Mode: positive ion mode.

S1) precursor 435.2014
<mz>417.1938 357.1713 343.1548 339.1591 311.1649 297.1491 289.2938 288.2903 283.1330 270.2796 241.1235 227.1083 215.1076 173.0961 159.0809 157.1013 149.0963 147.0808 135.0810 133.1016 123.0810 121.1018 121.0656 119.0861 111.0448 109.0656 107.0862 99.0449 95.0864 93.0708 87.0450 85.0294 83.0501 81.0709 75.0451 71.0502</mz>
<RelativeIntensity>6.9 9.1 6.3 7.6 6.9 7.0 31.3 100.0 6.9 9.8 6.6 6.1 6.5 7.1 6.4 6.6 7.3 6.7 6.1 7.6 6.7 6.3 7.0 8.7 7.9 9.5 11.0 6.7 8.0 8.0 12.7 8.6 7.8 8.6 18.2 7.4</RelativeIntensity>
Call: C23H31O8+; most likely C23H30O8 as [M+H]+. No structure assigned. Much of the strong signal is not assigned to this ion. Elutes at 7.9 min.

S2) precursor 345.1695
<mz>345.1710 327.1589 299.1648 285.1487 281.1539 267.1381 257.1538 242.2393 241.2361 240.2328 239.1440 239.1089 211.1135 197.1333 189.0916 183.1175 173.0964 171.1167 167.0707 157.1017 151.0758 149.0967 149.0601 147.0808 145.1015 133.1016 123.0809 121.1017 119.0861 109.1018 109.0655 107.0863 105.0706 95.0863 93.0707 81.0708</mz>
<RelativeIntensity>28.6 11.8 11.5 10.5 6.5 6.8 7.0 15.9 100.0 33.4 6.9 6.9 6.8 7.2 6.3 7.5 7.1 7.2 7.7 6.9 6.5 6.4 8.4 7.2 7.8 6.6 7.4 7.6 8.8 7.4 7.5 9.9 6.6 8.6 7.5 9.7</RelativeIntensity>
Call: C20H25O5+; most likely C20H24O5 as [M+H]+. No structure assigned. Elutes at 7.9 min.

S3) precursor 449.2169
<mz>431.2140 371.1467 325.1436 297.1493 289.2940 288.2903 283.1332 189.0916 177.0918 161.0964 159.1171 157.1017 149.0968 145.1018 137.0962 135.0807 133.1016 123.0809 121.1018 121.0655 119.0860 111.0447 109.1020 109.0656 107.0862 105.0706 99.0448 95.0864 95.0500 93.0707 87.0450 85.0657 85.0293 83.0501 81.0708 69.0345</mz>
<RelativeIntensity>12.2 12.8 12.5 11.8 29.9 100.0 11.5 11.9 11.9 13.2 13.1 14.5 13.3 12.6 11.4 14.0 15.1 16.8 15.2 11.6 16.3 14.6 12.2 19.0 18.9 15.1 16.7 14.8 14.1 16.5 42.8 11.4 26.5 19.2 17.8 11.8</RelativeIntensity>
<ion>"" "" "" "C19H21O3+" "" "" "C18H19O3+" "C12H13O2+" "C11H13O2+" "C11H13O+" "C12H15+" "C12H13+" "C10H13O+" "" "C9H13O+" "" "" "" "" "C8H9O+" "C9H11+" "C6H7O2+" "C8H13+" "C7H9O+" "C8H11+" "C8H9+" "C5H7O2+" "C7H11+" "C6H7O+" "C7H9+" "C4H7O2+" "C5H9O+" "C4H5O2+" "C5H7O+" "C6H9+" "C4H5O+"</ion>
Call: C24H33O8+; most likely C24H32O8 as [M+H]+. No structure assigned. Elutes at 8.1 min.

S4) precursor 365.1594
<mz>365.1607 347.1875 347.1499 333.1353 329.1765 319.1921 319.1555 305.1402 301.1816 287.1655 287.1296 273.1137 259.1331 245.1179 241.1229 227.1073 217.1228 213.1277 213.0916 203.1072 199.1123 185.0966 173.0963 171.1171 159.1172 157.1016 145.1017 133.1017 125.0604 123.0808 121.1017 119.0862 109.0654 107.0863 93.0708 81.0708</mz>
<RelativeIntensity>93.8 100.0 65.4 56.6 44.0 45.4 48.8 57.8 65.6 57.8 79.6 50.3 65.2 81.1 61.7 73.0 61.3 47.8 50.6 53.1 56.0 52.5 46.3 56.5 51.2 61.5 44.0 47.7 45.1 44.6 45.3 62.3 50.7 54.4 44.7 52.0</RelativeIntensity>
<ion>"C19H25O7+ precursor" "" "C19H23O6+ (H2O lost)" "C18H21O6+ (CH4O lost)" "" "" "C18H23O5+ (CH2O2 lost)" "C17H21O5+ (C2H4O2 lost)" "" "C18H23O3+ (CH2O4 lost)" "C17H19O4+ (C2H6O3 lost)" "C16H17O4+ (C3H8O3 lost)" "C16H19O3+" "C15H17O3+" "C16H17O2+" "C15H15O2+" "C14H17O2+" "C15H17O+" "C14H13O2+" "C13H15O2+" "C14H15O+" "C13H13O+" "C12H13O+" "C13H15+" "C12H15+" "C12H13+" "" "" "C7H9O2+" "" "" "C9H11+" "C7H9O+" "C8H11+" "C7H9+" "C6H9+"</ion>
Call: C19H25O7+; most likely C19H24O7 as [M+H]+. No structure assigned. Elutes at 8.1 min.

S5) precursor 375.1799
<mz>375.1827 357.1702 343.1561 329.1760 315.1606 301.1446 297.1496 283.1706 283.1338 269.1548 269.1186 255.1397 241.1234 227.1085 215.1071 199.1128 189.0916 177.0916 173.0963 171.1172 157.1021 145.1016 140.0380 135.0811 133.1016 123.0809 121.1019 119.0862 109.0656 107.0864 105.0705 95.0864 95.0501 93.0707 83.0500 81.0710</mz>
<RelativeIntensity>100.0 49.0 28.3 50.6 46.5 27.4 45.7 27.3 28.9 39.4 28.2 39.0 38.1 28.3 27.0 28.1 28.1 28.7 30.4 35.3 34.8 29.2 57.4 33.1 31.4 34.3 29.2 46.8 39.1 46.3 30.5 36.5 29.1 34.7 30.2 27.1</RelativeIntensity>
<ion>"C21H27O6+ precursor" "C21H25O5+ (H2O lost)" "C20H23O5+ (CH4O lost)" "C20H25O4+ (CH2O2 lost)" "C19H23O4+ (C2H4O2 lost)" "C18H21O4+ (C3H6O2 lost)" "C19H21O3+ (C2H6O3 lost)" "C19H23O2+ (C2H4O4 lost)" "C18H19O3+ (C3H8O3 lost)" "C18H21O2+" "C17H17O3+" "C17H19O2+" "C16H17O2+" "C15H15O2+" "C14H15O2+" "C14H15O+" "C12H13O2+" "C11H13O2+" "C12H13O+" "C13H15+" "C12H13+" "" "" "" "" "" "" "C9H11+" "C7H9O+" "C8H11+" "C8H9+" "C7H11+" "C6H7O+" "C7H9+" "C5H7O+" "C6H9+"</ion>
Call: C21H27O6+; most likely C21H26O6 as [M+H]+. No structure assigned. Elutes at 8.2 min.

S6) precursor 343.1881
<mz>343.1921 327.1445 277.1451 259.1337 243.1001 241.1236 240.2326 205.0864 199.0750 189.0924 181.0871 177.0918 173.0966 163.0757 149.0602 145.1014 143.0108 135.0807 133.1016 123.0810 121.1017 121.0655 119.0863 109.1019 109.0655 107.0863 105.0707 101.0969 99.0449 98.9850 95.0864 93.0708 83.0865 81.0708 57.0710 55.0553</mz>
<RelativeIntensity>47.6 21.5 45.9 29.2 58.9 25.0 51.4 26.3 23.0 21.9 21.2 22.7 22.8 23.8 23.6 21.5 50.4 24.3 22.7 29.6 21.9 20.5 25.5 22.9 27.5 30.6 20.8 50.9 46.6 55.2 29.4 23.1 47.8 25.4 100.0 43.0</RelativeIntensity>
<ion>"C14H32O7P+ precursor" "" "" "" "C8H20O6P+" "" "" "" "" "" "C10H13O3+" "C11H13O2+" "C12H13O+" "C10H11O2+" "C9H9O2+" "" "C2H8O5P+" "" "" "" "" "C8H9O+" "C9H11+" "C8H13+" "C7H9O+" "C8H11+" "C8H9+" "C6H13O+" "C5H7O2+" "H4O4P+" "C7H11+" "C7H9+" "C6H11+" "C6H9+" "C4H9+" "C4H7+"</ion>
Call: [M+H]+ of C14H31O7P; a weak lead is bis(2-butoxyethyl) 2-hydroxyethyl phosphate, CCCCOCCOP(=O)(OCCO)OCCOCCCC or something close to it. Elutes at 8.3 min.
Ranked candidates for C14H31O7P [M+H]+: bis(2-butoxyethyl) 2-hydroxyethyl phosphate, CCCCOCCOP(=O)(OCCO)OCCOCCCC (34%) | none of these (66%)

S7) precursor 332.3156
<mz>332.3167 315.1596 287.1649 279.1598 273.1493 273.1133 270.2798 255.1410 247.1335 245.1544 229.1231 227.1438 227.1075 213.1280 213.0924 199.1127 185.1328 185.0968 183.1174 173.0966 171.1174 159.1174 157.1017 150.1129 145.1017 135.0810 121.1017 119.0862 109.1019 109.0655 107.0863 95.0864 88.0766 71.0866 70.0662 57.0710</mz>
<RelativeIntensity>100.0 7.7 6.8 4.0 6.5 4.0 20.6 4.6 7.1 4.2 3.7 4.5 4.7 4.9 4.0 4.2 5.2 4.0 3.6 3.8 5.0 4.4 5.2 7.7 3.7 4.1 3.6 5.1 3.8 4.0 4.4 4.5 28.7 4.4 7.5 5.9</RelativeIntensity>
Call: Tentative composition C19H42NO3+. Elutes at 8.3 min.

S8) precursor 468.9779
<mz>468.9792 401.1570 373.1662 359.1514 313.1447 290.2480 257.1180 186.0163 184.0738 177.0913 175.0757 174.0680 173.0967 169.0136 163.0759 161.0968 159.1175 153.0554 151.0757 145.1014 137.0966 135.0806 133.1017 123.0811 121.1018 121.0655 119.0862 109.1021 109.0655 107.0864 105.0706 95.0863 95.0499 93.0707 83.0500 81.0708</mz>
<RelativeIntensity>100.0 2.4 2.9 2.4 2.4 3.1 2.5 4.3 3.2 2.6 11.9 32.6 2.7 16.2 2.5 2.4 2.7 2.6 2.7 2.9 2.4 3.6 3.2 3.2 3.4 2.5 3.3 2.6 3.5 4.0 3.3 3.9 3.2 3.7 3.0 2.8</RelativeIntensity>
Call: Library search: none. No confident formula. Small ions: 159.1175 C12H15+, 153.0554 C8H9O3+, 137.0966 C9H13O+, 121.0655 C8H9O+, 119.0862 C9H11+, 109.1021 C8H13+, 109.0655 C7H9O+, 107.0864 C8H11+, 105.0706 C8H9+, 95.0863 C7H11+, 95.0499 C6H7O+, 93.0707 C7H9+, 83.0500 C5H7O+, 81.0708 C6H9+. Elutes at 8.6 min.

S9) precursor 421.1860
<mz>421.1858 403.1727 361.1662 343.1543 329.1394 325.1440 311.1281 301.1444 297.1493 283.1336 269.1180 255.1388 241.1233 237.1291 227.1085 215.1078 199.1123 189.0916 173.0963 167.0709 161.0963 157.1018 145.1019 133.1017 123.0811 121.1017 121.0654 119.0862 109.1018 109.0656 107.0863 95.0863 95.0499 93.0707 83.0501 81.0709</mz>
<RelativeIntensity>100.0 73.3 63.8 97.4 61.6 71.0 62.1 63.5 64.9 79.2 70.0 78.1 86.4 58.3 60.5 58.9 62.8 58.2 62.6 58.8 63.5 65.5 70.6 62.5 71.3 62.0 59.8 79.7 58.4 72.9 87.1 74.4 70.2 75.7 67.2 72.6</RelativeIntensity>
<ion>"C22H29O8+ precursor" "" "C20H25O6+ (C2H4O2 lost)" "C20H23O5+ (C2H6O3 lost)" "C19H21O5+ (C3H8O3 lost)" "C20H21O4+ (C2H8O4 lost)" "C19H19O4+" "C18H21O4+" "C19H21O3+" "C18H19O3+" "C17H17O3+" "C17H19O2+" "C16H17O2+" "C17H17O+" "C15H15O2+" "C14H15O2+" "C14H15O+" "C12H13O2+" "C12H13O+" "C9H11O3+" "C11H13O+" "C12H13+" "" "" "" "" "C8H9O+" "C9H11+" "C8H13+" "C7H9O+" "C8H11+" "C7H11+" "C6H7O+" "C7H9+" "C5H7O+" "C6H9+"</ion>
Call: C22H29O8+; most likely C22H28O8 as [M+H]+. No structure assigned. Elutes at 8.1 min.

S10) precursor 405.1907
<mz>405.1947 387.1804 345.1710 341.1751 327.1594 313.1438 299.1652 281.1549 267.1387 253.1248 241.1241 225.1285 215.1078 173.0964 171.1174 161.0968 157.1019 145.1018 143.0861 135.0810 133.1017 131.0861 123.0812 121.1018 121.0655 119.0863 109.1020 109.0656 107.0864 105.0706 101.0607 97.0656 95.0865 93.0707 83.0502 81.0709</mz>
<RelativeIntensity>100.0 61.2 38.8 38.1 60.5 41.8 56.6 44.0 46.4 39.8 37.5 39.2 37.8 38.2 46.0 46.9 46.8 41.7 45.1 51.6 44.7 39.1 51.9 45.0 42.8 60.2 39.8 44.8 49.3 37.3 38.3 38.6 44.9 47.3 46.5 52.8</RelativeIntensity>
<ion>"C22H29O7+ precursor" "" "C20H25O5+ (C2H4O2 lost)" "C21H25O4+ (CH2O2 + H2O lost)" "C20H23O4+ (C2H6O3 lost)" "C19H21O4+ (C3H8O3 lost)" "C19H23O3+" "C19H21O2+" "C18H19O2+" "" "C16H17O2+" "C16H17O+" "C14H15O2+" "C12H13O+" "C13H15+" "C11H13O+" "C12H13+" "" "C11H11+" "" "" "C10H11+" "" "" "C8H9O+" "C9H11+" "C8H13+" "C7H9O+" "C8H11+" "C8H9+" "C5H9O2+" "C6H9O+" "C7H11+" "C7H9+" "C5H7O+" "C6H9+"</ion>
Call: C22H29O7+; most likely C22H28O7 as [M+H]+. No structure assigned. Elutes at 8.1 min.

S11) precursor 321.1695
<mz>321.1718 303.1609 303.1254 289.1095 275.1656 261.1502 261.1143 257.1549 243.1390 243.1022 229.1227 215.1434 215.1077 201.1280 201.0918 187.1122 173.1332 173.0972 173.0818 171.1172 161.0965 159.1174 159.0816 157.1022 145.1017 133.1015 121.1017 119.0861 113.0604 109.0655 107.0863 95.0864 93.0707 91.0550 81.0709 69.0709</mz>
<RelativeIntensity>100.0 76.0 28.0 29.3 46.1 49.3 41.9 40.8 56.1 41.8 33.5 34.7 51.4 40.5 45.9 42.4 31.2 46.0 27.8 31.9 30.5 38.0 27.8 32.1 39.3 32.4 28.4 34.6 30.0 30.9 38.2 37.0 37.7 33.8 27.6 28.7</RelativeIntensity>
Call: Likely calcium adduct ion: CaC15H30O3Na+. Elutes at 8.2 min.

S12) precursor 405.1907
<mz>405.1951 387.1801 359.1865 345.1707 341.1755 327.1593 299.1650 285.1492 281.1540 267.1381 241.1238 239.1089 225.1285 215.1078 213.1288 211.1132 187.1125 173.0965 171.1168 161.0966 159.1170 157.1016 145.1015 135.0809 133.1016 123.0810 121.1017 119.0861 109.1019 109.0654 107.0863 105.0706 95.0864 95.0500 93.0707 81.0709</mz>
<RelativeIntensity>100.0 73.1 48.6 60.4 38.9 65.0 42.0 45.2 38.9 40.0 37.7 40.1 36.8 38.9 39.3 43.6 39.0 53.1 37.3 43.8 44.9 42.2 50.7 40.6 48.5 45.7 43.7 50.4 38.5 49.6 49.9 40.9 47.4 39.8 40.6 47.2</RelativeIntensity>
<ion>"C22H29O7+ precursor" "" "C21H27O5+ (CH2O2 lost)" "C20H25O5+ (C2H4O2 lost)" "C21H25O4+ (CH2O2 + H2O lost)" "" "C19H23O3+" "C18H21O3+" "C19H21O2+" "C18H19O2+" "C16H17O2+" "" "C16H17O+" "C14H15O2+" "C15H17O+" "C15H15O+" "C13H15O+" "C12H13O+" "C13H15+" "C11H13O+" "C12H15+" "C12H13+" "" "" "" "" "" "C9H11+" "C8H13+" "C7H9O+" "C8H11+" "C8H9+" "C7H11+" "C6H7O+" "C7H9+" "C6H9+"</ion>
Call: C22H29O7+; most likely C22H28O7 as [M+H]+. No structure assigned. Elutes at 8.2 min.

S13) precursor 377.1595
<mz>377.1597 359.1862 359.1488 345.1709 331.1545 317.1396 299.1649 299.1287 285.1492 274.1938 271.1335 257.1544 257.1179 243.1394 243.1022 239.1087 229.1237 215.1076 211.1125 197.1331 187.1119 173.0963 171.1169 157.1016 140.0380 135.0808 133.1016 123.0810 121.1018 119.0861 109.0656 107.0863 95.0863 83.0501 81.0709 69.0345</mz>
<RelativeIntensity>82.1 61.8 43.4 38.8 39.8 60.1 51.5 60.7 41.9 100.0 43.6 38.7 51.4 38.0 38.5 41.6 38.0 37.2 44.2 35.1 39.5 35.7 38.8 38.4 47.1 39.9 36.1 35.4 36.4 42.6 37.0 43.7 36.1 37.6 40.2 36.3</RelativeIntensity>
<ion>"C20H25O7+ precursor" "" "" "" "C19H23O5+ (CH2O2 lost)" "C18H21O5+ (C2H4O2 lost)" "C19H23O3+ (CH2O4 lost)" "C18H19O4+ (C2H6O3 lost)" "C18H21O3+ (C2H4O4 lost)" "" "C17H19O3+" "C17H21O2+" "C16H17O3+" "C16H19O2+" "C15H15O3+" "C16H15O2+" "C15H17O2+" "C14H15O2+" "C15H15O+" "C15H17+" "C13H15O+" "C12H13O+" "C13H15+" "C12H13+" "" "" "" "" "" "C9H11+" "C7H9O+" "C8H11+" "C7H11+" "C5H7O+" "C6H9+" "C4H5O+"</ion>
Call: Ion formula C20H25O7+; adduct and structure open. Elutes at 8.3 min.

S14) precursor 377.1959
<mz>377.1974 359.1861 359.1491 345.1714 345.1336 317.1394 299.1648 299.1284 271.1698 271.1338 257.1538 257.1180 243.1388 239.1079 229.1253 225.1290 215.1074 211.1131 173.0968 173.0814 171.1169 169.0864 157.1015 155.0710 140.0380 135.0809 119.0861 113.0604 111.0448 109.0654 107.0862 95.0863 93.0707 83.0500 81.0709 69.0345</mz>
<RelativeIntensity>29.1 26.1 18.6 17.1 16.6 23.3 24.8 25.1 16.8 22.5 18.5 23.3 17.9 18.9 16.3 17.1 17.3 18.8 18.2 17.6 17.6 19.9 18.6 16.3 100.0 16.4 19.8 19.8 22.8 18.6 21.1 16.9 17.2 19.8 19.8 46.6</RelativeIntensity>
<ion>"C21H29O6+ precursor" "C21H27O5+ (H2O lost)" "" "C20H25O5+ (CH4O lost)" "" "C18H21O5+ (C3H8O lost)" "C19H23O3+ (C2H6O3 lost)" "C18H19O4+ (C3H10O2 lost)" "C18H23O2+" "C17H19O3+" "C17H21O2+" "C16H17O3+" "C16H19O2+" "" "" "C16H17O+" "C14H15O2+" "C15H15O+" "C12H13O+" "C8H13O4+" "C13H15+" "C9H13O3+" "C12H13+" "C8H11O3+" "" "" "C9H11+" "C6H9O2+" "C6H7O2+" "C7H9O+" "C8H11+" "C7H11+" "C7H9+" "C5H7O+" "C6H9+" "C4H5O+"</ion>
Call: C21H29O6+; most likely C21H28O6 as [M+H]+. No structure assigned. Elutes at 8.2 min.

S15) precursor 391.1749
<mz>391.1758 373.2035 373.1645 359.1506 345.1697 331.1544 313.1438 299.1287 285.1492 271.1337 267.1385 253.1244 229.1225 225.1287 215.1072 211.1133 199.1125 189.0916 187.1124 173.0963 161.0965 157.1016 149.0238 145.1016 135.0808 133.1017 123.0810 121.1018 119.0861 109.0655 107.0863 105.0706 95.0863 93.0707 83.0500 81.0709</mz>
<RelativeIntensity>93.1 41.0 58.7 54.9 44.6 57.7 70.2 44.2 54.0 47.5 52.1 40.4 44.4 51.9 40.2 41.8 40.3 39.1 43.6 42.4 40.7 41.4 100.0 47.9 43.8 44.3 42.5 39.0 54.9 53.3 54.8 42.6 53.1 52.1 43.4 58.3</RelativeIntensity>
<ion>"C21H27O7+ precursor" "" "" "C20H23O6+ (CH4O lost)" "" "C19H23O5+ (C2H4O2 lost)" "C19H21O4+ (C2H6O3 lost)" "C18H19O4+ (C3H8O3 lost)" "C18H21O3+" "C17H19O3+" "C18H19O2+" "C17H17O2+" "C15H17O2+" "C16H17O+" "C14H15O2+" "C15H15O+" "C14H15O+" "C12H13O2+" "C13H15O+" "C12H13O+" "C11H13O+" "C12H13+" "C8H5O3+" "" "" "" "" "" "C9H11+" "C7H9O+" "C8H11+" "C8H9+" "C7H11+" "C7H9+" "C5H7O+" "C6H9+"</ion>
Call: C21H27O7+; most likely C21H26O7 as [M+H]+. No structure assigned. Elutes at 8.4 min.

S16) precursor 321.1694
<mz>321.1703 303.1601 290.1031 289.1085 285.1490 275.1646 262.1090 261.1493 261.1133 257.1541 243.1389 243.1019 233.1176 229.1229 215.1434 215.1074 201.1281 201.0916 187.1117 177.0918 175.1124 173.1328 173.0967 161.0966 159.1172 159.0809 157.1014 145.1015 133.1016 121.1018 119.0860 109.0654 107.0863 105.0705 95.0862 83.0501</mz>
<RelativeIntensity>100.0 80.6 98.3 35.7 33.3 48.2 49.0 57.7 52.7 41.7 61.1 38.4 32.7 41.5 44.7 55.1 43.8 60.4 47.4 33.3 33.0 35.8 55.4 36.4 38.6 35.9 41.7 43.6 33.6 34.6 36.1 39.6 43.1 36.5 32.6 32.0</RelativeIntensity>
<ion>"C18H25O5+ precursor" "C18H23O4+ (H2O lost)" "" "" "C18H21O3+ (2 H2O lost)" "C17H23O3+ (CH2O2 lost)" "" "C16H21O3+ (C2H4O2 lost)" "C15H17O4+ (C3H8O lost)" "C17H21O2+ (CH2O2 + H2O lost)" "C16H19O2+ (C2H6O3 lost)" "C15H15O3+ (C3H10O2 lost)" "C14H17O3+ (C4H8O2 lost)" "C15H17O2+ (C3H8O3 lost)" "C15H19O+" "C14H15O2+" "C14H17O+" "C13H13O2+" "C13H15O+" "C11H13O2+" "C12H15O+" "C13H17+" "C12H13O+" "C11H13O+" "C12H15+" "C11H11O+" "C12H13+" "" "" "" "C9H11+" "C7H9O+" "C8H11+" "C8H9+" "C7H11+" "C5H7O+"</ion>
Call: C18H25O5+; most likely C18H24O5 as [M+H]+. No structure assigned. Elutes at 8.4 min.
Ranked candidates for C18H24O5 [M+H]+: CC(=O)OC1C=C(C)CCC2OC2(C)CC2OC(=O)C3(CC3)C12 (15%) | none of these (85%)

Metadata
Source given for the study: environmental samples
Extract: PPL solid-phase extraction
Method: laboratory 12
Material: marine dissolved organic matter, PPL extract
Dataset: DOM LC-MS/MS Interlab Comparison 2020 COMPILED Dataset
